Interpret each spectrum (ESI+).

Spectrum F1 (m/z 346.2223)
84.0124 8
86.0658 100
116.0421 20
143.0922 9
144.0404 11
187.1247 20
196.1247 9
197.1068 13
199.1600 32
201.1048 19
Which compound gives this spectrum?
By mass alone: 143.0922 C5H11N4O+. Retention time: 2.0 min.

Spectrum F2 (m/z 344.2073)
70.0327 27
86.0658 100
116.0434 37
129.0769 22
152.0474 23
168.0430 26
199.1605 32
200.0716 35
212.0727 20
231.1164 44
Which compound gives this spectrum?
No confident match or formula. Retention time: 2.5 min.

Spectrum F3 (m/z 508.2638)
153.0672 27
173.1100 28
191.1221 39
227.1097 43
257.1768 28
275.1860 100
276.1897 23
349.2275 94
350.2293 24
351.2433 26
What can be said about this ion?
No annotation. Retention time: 3.7 min.

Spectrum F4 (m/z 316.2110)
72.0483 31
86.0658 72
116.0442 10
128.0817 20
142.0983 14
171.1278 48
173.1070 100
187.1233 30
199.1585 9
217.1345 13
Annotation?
By mass alone: 173.1070 C11H13N2+, 128.0817 C5H10N3O+. Retention time: 2.1 min.

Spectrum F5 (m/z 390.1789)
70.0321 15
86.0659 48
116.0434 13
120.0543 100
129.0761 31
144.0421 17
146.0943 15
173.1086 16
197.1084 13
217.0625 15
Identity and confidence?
Not annotated. Retention time: 2.6 min.

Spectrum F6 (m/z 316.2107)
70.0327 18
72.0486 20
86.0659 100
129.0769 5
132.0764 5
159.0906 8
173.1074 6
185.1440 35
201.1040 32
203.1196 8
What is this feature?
Tentative composition C16H30NO5+. A better scan would help confirm this. Some main peaks are unassigned, so the spectrum may be mixed. Retention time: 2.5 min.

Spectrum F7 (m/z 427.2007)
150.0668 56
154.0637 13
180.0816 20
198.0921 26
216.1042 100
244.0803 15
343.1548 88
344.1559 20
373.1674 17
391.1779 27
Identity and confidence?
Precursor loses 2 H2O to 391.1779, 3 H2O to 373.1674. Retention time: 2.1 min.

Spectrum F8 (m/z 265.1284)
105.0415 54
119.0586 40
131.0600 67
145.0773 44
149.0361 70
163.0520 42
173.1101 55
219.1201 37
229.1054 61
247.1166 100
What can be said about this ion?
Tentative composition C12H17N4O3+. A better scan would help confirm this. Retention time: 3.4 min.

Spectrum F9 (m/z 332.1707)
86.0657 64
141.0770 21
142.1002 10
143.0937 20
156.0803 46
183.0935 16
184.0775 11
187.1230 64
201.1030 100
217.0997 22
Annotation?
By mass alone: 141.0770 C5H9N4O+. Retention time: 2.1 min.

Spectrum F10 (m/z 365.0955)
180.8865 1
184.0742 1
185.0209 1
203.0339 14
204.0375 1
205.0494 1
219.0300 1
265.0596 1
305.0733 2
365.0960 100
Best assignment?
Precursor loses C2H4O2 to 305.0733. Tentative formulas, best first: C14H18N2NaO8+, score 0.13. Retention time: 0.3 min.

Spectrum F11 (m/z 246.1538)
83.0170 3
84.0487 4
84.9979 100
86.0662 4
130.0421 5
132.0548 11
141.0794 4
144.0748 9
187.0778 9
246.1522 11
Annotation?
Tentative formulas, best first: C12H24NO2S+, score 0.14. Retention time: 1.7 min.

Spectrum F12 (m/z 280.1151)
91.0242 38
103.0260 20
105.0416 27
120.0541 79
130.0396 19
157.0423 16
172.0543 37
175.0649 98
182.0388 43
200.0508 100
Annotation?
By mass alone: 130.0396 C7H4N3+. Retention time: 0.9 min.

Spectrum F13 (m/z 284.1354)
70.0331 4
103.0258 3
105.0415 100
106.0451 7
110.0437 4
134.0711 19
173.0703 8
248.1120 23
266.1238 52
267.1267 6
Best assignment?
Precursor loses H2O to 266.1238. Tentative formulas, best first: C10H22NO8+, score 0.53; C11H18N5O4+, score 0.46. If right, neutral C10H21NO8, [M+H]+. Assuming C10H22NO8+: fragments: 266.1238 C10H20NO7+, 248.1120 C10H18NO6+. Retention time: 0.9 min.

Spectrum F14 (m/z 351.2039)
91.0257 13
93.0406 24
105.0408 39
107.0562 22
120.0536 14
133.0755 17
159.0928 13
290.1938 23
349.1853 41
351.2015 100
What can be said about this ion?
By mass alone: 133.0755 C8H9N2+. Retention time: 3.6 min.

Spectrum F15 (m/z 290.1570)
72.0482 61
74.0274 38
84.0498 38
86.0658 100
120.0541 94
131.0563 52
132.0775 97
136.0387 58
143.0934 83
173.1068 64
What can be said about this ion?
No annotation. Retention time: 1.1 min.

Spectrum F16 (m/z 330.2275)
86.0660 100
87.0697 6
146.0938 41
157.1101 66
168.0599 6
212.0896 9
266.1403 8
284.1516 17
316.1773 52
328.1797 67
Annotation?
Tentative composition C17H32NO5+. Some main peaks are unassigned, so the spectrum may be mixed. Retention time: 3.2 min.

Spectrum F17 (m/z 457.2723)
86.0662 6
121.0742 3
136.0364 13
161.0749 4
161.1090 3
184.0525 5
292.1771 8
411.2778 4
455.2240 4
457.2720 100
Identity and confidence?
No annotation. Retention time: 3.6 min.

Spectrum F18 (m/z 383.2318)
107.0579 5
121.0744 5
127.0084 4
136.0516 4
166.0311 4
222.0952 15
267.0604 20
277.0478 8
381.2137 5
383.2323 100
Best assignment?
Unassigned. Retention time: 3.7 min.

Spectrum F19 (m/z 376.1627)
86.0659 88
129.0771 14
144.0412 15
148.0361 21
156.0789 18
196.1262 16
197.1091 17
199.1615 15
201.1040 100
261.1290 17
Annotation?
No annotation. Retention time: 1.7 min.

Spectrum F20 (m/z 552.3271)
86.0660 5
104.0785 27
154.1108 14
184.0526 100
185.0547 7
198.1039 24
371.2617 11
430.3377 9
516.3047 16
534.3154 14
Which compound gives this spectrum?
Precursor loses H2O to 534.3154, 2 H2O to 516.3047. Retention time: 3.6 min.

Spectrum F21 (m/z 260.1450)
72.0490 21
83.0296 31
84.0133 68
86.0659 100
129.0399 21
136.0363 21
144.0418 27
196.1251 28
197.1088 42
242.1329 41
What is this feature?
Precursor loses H2O to 242.1329. Retention time: 0.6 min.

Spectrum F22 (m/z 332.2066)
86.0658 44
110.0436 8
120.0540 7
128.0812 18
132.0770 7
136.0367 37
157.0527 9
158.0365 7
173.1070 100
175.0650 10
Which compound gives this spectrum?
By mass alone: 173.1070 C11H13N2+, 128.0812 C5H10N3O+. Retention time: 2.7 min.

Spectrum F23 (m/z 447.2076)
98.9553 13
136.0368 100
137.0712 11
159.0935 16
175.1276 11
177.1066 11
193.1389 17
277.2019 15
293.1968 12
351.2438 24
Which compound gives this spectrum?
By mass alone: 137.0712 C7H9N2O+. Retention time: 3.8 min.

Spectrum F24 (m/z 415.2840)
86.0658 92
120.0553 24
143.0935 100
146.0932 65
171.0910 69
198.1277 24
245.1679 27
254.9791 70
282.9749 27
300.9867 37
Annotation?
By mass alone: 171.0910 C11H11N2+, 120.0553 C6H6N3+. Retention time: 3.2 min.

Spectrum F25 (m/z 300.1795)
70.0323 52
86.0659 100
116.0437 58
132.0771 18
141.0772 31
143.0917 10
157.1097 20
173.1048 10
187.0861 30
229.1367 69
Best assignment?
No annotation. Retention time: 1.9 min.

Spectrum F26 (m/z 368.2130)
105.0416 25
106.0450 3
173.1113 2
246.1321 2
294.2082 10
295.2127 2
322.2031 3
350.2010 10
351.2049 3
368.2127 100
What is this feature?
Precursor loses H2O to 350.2010. Retention time: 3.7 min.

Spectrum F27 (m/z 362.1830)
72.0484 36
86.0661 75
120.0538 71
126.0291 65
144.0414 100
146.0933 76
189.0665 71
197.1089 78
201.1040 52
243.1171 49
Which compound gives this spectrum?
No confident match or formula. Retention time: 2.6 min.

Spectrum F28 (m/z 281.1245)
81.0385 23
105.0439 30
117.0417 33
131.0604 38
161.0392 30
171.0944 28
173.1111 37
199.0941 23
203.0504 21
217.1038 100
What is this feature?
By mass alone: 131.0604 C8H7N2+, 105.0439 C6H5N2+. Retention time: 3.8 min.

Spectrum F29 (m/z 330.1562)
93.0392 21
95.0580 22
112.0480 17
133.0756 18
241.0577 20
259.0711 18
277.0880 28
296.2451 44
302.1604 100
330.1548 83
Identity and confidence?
Precursor loses CO to 302.1604. By mass alone: 133.0756 C8H9N2+. Retention time: 3.7 min.

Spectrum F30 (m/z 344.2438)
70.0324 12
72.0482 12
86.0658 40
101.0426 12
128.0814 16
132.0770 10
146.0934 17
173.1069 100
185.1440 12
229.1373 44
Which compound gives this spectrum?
By mass alone: 173.1069 C11H13N2+, 128.0814 C5H10N3O+. Retention time: 2.9 min.

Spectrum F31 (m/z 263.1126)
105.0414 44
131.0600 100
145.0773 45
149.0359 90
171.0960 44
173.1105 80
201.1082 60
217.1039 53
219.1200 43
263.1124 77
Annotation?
By mass alone: 131.0600 C8H7N2+. Retention time: 3.4 min.

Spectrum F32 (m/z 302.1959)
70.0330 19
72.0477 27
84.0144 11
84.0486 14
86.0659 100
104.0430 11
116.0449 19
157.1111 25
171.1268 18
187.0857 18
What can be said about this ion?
No confident match or formula. Retention time: 1.8 min.

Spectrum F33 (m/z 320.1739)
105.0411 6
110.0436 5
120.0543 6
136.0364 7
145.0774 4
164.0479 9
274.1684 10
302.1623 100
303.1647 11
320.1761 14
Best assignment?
Precursor loses H2O to 302.1623. Tentative formulas, best first: C18H23N3NaO+, score 0.09. Retention time: 3.3 min.

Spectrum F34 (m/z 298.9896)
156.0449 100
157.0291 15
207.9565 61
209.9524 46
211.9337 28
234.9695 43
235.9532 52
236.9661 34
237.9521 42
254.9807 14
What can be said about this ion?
Reads as inorganic or metal-containing ion. Retention time: 1.3 min.

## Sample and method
Source given for the study: Several mushrooms species
Acquired on: impact HD
Extract: methanol
Material: mushroom fruiting body tissue
Setting: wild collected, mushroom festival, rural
Title: Mount Pisgah Mushrooms 2019 Samples
MassIVE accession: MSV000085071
